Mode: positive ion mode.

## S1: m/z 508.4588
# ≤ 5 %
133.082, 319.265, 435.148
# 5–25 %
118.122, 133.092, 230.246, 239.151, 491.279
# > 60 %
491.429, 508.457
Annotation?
[M+NH4]+ of C28H58O6; a weak lead is 2-[2-[2-[2-(2-octadecoxyethoxy)ethoxy]ethoxy]ethoxy]ethanol, CCCCCCCCCCCCCCCCCCOCCOCCOCCOCCOCCO or something close to it. Confidence 0.51. Elutes at 4.5 min.
Fragment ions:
- m/z 230.246 C14H32NO+
- m/z 491.429 C28H59O6+ (NH3 lost)
- m/z 508.457 C28H62NO6+ (precursor)
Ranked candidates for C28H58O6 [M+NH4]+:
- 2-[2-[2-[2-(2-octadecoxyethoxy)ethoxy]ethoxy]ethoxy]ethanol, CCCCCCCCCCCCCCCCCCOCCOCCOCCOCCOCCO (0.51)
- CC(C)CCCCCCCCCCCCCCCOCCOCCOCCOCCOCCO (0.03)
- not listed (0.46)

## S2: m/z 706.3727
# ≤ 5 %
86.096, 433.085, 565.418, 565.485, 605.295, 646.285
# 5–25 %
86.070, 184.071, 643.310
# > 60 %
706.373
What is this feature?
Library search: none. Formula: undetermined. By mass alone: 86.096 C5H12N+, 86.070 C3H8N3+. Elutes at 4.6 min.

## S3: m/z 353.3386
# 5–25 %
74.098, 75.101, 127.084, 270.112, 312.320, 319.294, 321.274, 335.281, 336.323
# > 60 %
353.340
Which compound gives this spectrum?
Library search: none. Formula: undetermined. Elutes at 4.0 min.

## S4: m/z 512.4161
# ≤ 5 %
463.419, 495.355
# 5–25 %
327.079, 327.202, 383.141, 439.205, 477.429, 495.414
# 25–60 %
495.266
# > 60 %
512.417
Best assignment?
Tentative composition C26H58NO8+. Elutes at 4.4 min.

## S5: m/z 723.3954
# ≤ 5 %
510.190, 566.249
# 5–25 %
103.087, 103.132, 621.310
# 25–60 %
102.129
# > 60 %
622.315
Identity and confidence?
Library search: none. Formula: undetermined. By mass alone: 103.087 C4H11N2O+, 102.129 C6H16N+. Elutes at 4.7 min.

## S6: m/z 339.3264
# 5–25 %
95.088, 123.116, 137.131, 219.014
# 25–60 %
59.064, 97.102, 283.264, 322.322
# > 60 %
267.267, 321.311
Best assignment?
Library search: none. Formula: undetermined. Precursor loses C4H8 to 283.264. By mass alone: 123.116 C9H15+, 97.102 C7H13+. Elutes at 4.9 min.

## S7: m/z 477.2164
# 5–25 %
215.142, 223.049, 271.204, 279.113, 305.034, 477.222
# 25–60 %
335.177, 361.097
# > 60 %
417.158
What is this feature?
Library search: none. Candidate ion formulas, none certain: C31H29N2O3+ (86% of fragment height). Elutes at 4.6 min.

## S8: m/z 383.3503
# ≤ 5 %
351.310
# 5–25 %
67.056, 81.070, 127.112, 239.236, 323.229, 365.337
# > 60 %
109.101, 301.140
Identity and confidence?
Tentative composition C24H47O3+. Elutes at 3.6 min.

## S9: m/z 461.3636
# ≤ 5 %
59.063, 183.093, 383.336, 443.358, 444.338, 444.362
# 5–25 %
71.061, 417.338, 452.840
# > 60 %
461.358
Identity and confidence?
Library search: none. Formula: undetermined. Precursor loses NH3 to 444.338. By mass alone: 71.061 C3H7N2+. Elutes at 3.9 min.

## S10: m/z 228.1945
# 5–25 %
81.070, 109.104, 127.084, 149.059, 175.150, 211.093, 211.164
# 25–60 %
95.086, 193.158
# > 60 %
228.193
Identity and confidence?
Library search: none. Formula: undetermined. Precursor loses H2O + NH3 to 193.158. By mass alone: 95.086 C7H11+, 81.070 C6H9+. Elutes at 3.3 min.

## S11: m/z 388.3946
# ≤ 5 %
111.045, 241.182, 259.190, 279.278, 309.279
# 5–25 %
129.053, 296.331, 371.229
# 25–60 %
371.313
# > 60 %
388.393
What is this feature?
Composition C27H50N+; not identified further. Elutes at 3.3 min.

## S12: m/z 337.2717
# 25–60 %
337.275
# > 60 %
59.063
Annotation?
Tentative composition C21H37O3+. May be an in-source fragment. Elutes at 4.8 min.

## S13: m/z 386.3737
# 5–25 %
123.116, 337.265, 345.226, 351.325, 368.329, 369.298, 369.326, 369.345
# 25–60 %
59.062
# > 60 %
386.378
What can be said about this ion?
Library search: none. Formula: undetermined. Precursor loses NH3 to 369.345. By mass alone: 123.116 C9H15+. Elutes at 3.2 min.

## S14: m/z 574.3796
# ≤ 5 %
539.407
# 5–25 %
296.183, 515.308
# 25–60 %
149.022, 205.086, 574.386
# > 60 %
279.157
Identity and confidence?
Tentative composition C28H58NNaO7P+. Class: Glycerophospholipids. This scan alone may not settle the call. Confidence 0.69. Elutes at 3.3 min.
Fragment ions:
- m/z 149.022 C8H5O3+
- m/z 205.086 C12H13O3+
- m/z 296.183 C14H27NNaO4+
- m/z 515.308 C25H49NaO7P+ (C3H9N lost)
- m/z 574.386 C28H58NNaO7P+ (precursor)

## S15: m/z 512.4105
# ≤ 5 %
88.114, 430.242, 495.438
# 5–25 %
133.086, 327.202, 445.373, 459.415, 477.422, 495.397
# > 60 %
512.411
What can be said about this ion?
Tentative composition C33H54NO3+. Elutes at 3.5 min.

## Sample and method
Sample origin: Mus musculus
Material: tibialis anterior skeletal muscle
Method: positive mode
Genotype: mdx/mTR mutant
Health: muscular dystrophy model
Study: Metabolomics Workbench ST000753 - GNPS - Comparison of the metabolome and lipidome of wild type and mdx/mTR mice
